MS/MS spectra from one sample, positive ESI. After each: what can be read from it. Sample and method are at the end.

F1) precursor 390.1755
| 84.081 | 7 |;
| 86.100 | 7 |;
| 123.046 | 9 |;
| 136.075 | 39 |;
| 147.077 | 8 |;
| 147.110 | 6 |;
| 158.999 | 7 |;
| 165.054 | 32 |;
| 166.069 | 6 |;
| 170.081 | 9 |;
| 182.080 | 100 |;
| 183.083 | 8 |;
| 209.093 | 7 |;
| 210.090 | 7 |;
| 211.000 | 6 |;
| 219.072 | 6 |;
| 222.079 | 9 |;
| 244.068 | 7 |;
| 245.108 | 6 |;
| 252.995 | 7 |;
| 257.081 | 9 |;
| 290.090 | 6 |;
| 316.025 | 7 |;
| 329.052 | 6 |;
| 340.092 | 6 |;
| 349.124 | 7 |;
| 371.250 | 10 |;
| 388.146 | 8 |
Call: Low-mass fragments fit 170.081 C8H12NO3+, 84.081 C5H10N+. Formula: undetermined. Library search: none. It comes off at 37 s.

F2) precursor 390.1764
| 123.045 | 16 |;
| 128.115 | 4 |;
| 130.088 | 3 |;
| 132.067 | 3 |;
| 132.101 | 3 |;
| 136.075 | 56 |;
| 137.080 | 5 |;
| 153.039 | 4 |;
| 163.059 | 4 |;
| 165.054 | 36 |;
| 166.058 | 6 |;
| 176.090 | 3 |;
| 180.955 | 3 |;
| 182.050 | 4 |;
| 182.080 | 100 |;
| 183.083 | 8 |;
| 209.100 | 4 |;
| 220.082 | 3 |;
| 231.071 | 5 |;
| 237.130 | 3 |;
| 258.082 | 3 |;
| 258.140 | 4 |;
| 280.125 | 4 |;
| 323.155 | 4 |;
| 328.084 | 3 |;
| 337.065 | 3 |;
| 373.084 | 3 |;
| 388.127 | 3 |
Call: Best ion formula, uncertain: C17H28NO9+. (p = 0.56). It comes off at 35 s.
Peak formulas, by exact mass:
m/z 231.071 C6H15O9+
m/z 182.080 C9H12NO3+
m/z 165.054 C9H9O3+
m/z 163.059 C6H11O5+
m/z 153.039 C4H9O6+
m/z 136.075 C8H10NO+
m/z 123.045 C7H7O2+

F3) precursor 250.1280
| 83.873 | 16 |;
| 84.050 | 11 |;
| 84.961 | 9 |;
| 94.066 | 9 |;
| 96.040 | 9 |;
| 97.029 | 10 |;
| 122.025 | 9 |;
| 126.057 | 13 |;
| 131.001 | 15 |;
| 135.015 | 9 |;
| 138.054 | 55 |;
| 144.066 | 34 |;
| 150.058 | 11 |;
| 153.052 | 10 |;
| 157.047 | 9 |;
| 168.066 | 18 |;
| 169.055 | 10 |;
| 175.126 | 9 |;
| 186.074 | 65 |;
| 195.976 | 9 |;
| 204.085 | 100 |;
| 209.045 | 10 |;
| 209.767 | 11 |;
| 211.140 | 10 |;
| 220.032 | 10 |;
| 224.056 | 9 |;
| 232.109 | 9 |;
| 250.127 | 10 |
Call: Ion C10H20NO6+, likely [M+H]+ of C10H19NO6; structure open. It comes off at 46 s.

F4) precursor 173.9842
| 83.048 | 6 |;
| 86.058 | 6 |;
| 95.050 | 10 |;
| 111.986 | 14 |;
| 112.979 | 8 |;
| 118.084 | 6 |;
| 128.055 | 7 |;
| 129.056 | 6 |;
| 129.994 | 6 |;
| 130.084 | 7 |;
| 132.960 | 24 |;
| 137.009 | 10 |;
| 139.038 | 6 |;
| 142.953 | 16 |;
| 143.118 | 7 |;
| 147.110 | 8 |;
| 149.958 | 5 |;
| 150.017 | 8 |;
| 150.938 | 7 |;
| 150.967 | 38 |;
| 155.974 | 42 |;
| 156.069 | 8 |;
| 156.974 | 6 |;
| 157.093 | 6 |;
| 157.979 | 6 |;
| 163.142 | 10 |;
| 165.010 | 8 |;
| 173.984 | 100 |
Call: Neutral losses: H2O to 155.974, CO2 to 129.994. Formula: undetermined. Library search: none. It comes off at 44 s.

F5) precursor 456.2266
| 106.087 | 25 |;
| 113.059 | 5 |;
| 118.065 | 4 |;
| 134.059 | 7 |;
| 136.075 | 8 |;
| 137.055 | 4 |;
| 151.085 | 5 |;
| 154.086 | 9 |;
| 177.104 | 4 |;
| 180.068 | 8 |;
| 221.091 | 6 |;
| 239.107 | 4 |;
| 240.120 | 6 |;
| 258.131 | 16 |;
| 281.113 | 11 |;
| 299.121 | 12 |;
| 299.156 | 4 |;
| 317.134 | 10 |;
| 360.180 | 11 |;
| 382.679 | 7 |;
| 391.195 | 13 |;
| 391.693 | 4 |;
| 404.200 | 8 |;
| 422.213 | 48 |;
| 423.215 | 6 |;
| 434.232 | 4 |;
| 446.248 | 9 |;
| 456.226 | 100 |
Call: Low-mass fragments fit 154.086 C8H12NO2+, 118.065 C8H8N+. Formula: undetermined. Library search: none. It comes off at 45 s.

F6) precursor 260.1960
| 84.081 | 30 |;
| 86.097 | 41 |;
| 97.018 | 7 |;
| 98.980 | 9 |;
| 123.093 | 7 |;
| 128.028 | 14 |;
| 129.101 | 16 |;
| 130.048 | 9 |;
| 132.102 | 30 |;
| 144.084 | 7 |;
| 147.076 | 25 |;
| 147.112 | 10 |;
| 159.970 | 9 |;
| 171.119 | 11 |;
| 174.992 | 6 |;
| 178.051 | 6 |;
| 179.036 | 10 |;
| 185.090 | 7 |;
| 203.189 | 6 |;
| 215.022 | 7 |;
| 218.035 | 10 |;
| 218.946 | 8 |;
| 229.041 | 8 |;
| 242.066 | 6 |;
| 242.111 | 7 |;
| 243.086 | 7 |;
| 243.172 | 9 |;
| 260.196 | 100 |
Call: Tentatively Lysyl-Isoleucine, CCC(C)C(NC(=O)C(N)CCCCN)C(=O)O or a related isomer (C12H25N3O3, [M+H]+). It comes off at 35 s.

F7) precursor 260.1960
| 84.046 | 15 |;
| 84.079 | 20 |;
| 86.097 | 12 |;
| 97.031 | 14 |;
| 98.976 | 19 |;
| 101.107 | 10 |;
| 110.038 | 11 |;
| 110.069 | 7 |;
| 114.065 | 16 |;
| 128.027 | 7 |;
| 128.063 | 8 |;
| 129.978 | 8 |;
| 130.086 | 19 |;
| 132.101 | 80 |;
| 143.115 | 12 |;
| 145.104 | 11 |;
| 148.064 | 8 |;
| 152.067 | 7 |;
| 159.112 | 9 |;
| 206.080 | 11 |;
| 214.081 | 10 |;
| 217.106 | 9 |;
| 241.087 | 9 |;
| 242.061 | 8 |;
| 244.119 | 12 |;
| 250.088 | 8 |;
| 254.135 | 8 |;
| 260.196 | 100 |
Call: Best ion formula, uncertain: C12H26N3O3+. A better scan would help confirm this. It comes off at 36 s.

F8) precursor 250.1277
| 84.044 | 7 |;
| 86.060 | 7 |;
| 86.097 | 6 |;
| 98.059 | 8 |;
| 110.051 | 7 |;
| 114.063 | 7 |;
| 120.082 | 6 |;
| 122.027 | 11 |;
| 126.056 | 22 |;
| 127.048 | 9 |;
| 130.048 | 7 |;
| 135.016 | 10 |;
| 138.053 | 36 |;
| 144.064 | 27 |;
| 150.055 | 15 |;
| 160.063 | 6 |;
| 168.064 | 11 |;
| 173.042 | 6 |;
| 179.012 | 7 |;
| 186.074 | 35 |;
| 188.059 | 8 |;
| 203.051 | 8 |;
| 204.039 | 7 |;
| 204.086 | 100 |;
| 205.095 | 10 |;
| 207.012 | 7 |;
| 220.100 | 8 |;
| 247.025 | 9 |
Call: [M+H]+ of C10H19NO6; best candidate, uncertain: CCOC1OC(CO)C(O)C(O)C1NC(C)=O. Class: Organooxygen compounds. (p = 0.55). It comes off at 44 s.
Peak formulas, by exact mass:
m/z 204.086 C8H14NO5+ (loss of C2H6O)
m/z 150.055 C8H8NO2+
m/z 126.056 C6H8NO2+
m/z 120.082 C8H10N+
m/z 98.059 C5H8NO+
m/z 86.097 C5H12N+
m/z 86.060 C4H8NO+
m/z 84.044 C4H6NO+
Possible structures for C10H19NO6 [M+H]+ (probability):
CCOC1OC(CO)C(O)C(O)C1NC(C)=O: 55%
other: 45%

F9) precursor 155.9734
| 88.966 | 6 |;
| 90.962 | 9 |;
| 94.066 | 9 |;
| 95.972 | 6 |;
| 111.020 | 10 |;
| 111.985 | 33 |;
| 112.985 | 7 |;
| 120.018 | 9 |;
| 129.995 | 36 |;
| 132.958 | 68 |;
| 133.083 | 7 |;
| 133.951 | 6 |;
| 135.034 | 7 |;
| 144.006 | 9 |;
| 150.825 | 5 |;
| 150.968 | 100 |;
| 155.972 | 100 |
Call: Likely inorganic or metal-containing ion. (p = 0.80). It comes off at 40 s.

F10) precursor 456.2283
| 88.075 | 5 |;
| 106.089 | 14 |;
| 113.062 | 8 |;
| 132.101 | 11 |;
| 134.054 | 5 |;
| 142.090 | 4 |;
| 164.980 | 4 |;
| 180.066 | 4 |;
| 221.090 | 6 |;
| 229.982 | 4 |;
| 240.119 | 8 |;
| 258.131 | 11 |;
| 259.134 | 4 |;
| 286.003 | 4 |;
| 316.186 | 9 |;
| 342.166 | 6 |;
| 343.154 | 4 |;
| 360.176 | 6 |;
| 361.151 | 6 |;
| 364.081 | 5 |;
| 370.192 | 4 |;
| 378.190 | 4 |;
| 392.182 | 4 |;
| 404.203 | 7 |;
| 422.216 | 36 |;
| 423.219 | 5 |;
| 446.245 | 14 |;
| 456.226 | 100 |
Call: Low-mass fragments fit 88.075 C4H10NO+. Formula: undetermined. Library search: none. It comes off at 39 s.

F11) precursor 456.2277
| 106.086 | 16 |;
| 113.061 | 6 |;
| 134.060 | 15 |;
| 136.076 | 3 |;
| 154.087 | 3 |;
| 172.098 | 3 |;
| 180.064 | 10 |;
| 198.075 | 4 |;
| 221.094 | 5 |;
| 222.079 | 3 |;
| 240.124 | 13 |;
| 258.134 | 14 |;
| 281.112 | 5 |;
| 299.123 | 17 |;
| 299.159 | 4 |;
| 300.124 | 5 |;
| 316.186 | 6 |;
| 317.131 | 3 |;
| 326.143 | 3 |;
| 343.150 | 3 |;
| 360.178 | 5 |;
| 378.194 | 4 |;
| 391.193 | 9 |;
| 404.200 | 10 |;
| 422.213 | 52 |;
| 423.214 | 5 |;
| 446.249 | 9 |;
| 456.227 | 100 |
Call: Low-mass fragments fit 136.076 C8H10NO+, 106.086 C4H12NO2+. Formula: undetermined. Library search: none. It comes off at 46 s.

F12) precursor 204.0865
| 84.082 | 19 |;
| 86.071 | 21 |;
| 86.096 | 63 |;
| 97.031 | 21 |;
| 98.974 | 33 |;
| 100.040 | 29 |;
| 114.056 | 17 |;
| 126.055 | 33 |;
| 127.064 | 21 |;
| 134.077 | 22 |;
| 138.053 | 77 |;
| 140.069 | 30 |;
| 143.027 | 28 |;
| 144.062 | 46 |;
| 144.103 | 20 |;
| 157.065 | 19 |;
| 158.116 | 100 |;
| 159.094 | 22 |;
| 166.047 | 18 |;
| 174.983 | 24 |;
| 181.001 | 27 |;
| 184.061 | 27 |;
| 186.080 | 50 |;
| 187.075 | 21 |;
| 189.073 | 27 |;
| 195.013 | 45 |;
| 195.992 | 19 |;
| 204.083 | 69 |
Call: Best ion formula, uncertain: C8H14NO5+. May be an in-source fragment. It comes off at 41 s.

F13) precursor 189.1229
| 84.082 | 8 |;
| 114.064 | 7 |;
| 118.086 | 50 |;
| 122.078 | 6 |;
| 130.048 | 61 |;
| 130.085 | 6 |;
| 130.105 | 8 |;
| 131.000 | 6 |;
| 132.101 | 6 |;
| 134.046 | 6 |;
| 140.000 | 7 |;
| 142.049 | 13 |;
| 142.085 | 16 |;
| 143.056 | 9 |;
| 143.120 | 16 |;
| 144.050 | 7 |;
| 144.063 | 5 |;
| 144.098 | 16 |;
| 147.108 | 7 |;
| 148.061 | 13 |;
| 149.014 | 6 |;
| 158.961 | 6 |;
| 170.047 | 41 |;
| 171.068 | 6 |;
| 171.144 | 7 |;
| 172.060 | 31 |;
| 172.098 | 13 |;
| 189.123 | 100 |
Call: Ion C8H17N2O3+, likely [M+H]+ of C8H16N2O3; structure open. It comes off at 33 s.

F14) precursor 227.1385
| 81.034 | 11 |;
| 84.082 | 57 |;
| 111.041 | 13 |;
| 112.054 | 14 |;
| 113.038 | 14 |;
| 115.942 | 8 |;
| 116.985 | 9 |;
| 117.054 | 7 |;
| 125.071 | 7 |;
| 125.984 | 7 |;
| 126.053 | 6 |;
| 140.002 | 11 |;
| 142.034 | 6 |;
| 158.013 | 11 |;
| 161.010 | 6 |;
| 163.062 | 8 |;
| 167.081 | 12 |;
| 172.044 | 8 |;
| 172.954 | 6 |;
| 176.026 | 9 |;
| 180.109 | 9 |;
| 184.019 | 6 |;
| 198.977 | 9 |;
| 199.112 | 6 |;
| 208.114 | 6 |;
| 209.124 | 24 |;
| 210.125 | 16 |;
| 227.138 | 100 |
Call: Ion C11H19N2O3+, likely [M+H]+ of C11H18N2O3; structure open. It comes off at 43 s.

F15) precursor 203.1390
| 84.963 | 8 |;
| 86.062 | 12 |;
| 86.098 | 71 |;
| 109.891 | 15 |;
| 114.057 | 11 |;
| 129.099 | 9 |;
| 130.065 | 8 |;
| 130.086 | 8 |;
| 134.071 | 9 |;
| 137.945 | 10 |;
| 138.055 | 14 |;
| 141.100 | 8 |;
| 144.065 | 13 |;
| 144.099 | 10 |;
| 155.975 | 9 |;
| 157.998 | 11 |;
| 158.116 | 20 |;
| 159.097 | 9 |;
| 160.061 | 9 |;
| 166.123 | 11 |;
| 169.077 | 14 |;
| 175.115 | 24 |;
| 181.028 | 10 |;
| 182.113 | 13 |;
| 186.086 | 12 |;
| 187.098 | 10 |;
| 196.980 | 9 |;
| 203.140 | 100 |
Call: Neutral losses: C3H9N to 144.065. Low-mass fragments fit 144.065 C6H10NO3+. Formula: undetermined. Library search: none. It comes off at 43 s.

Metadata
Organism or sample type: Mus musculus
Acquired on: maXis
This injection: treatment: normal chow diet; antibiotics: none; genotype: wild type; strain: C57Bl/6; time: 6 months; extract: ethanol-water (9:1); material: feces; method: reverse phase C18, ESI positive, maXis Impact HD
Dataset: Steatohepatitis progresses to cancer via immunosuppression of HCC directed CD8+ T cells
